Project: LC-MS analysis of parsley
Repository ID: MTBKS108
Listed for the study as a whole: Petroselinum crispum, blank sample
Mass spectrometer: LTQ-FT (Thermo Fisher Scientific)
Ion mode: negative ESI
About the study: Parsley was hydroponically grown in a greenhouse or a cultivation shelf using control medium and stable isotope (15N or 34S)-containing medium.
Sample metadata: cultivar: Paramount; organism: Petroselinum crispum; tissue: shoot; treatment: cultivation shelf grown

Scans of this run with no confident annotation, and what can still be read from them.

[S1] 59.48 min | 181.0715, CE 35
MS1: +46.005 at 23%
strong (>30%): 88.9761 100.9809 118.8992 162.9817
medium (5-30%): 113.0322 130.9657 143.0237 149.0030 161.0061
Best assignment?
Tentative composition C6H13O6-. A better scan would help confirm this. Some main peaks are unassigned, so the spectrum may be mixed.

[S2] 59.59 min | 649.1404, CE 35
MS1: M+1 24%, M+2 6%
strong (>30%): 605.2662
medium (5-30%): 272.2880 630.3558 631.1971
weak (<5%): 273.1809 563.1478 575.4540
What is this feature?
Tentative composition C29H29O17-. A better scan would help confirm this. Some main peaks are unassigned, so the spectrum may be mixed.

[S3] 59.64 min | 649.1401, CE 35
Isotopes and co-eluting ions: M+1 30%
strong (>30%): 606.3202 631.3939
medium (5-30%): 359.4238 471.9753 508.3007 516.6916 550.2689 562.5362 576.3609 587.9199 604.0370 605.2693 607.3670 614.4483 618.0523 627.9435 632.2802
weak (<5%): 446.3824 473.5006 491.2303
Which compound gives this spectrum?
Tentative composition C29H29O17-. A better scan would help confirm this. Some main peaks are unassigned, so the spectrum may be mixed.

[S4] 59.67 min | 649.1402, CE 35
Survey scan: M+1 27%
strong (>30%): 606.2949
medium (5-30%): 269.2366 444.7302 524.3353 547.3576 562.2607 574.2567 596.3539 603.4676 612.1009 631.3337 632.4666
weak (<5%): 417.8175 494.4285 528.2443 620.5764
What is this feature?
Tentative composition C29H29O17-. A better scan would help confirm this. Some main peaks are unassigned, so the spectrum may be mixed.

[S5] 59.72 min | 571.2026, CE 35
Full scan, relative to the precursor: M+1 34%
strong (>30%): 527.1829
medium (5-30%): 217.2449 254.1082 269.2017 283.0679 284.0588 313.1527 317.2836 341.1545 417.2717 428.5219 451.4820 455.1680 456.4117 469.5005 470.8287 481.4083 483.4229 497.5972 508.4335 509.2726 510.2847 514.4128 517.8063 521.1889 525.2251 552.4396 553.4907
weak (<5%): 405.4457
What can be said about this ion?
Tentative composition C26H35O14-. Some main peaks are unassigned, so the spectrum may be mixed.

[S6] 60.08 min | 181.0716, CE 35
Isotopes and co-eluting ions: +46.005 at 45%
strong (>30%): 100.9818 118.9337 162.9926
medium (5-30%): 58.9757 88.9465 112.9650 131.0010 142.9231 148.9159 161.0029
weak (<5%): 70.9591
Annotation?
Tentative composition C6H13O6-. Some main peaks are unassigned, so the spectrum may be mixed.

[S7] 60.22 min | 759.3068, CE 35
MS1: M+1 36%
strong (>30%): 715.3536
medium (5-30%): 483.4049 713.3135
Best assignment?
Tentative composition C35H51O18-. Some main peaks are unassigned, so the spectrum may be mixed.

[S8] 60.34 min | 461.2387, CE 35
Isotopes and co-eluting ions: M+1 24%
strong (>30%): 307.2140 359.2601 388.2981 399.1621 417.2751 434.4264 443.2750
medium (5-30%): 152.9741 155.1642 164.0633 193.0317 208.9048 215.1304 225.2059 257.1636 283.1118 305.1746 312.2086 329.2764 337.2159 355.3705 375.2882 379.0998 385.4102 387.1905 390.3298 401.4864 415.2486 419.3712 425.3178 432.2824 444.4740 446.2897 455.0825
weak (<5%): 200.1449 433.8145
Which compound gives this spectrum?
Tentative composition C22H37O10-. Some main peaks are unassigned, so the spectrum may be mixed.

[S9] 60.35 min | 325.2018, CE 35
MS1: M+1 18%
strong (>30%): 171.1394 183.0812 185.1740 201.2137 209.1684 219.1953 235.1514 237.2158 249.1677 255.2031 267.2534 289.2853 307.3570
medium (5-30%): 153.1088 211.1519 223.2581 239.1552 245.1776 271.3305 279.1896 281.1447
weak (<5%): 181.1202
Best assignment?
Tentative composition C18H29O5-. Some main peaks are unassigned, so the spectrum may be mixed.

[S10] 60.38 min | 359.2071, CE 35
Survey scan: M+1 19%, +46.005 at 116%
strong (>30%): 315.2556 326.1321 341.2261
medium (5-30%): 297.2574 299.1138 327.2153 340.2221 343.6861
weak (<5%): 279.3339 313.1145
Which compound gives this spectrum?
Tentative composition C18H31O7-. Some main peaks are unassigned, so the spectrum may be mixed.

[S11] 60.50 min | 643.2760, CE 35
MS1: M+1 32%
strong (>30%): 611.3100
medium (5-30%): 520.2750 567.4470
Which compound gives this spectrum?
Tentative composition C35H39N4O8-. A better scan would help confirm this. Some main peaks are unassigned, so the spectrum may be mixed.

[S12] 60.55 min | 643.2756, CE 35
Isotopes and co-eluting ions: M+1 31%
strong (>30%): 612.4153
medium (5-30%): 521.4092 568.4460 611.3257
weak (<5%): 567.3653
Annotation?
Tentative composition C35H39N4O8-. A better scan would help confirm this. Some main peaks are unassigned, so the spectrum may be mixed.

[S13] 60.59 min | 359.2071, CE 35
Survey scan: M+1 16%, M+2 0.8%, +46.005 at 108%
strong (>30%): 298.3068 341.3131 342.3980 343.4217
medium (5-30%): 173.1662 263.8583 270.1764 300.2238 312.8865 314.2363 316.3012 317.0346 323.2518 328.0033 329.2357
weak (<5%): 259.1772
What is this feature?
Tentative composition C18H31O7-. Some main peaks are unassigned, so the spectrum may be mixed.

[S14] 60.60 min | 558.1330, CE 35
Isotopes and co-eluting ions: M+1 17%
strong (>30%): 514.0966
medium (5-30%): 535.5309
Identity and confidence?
Ranked ion formulas (unconfirmed): C18H29N3O15P-, score 0.49. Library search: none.

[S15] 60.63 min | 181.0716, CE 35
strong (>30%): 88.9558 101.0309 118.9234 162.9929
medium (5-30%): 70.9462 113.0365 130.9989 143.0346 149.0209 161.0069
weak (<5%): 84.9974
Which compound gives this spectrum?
Tentative composition C6H13O6-. Some main peaks are unassigned, so the spectrum may be mixed. The spectrum may be mixed.
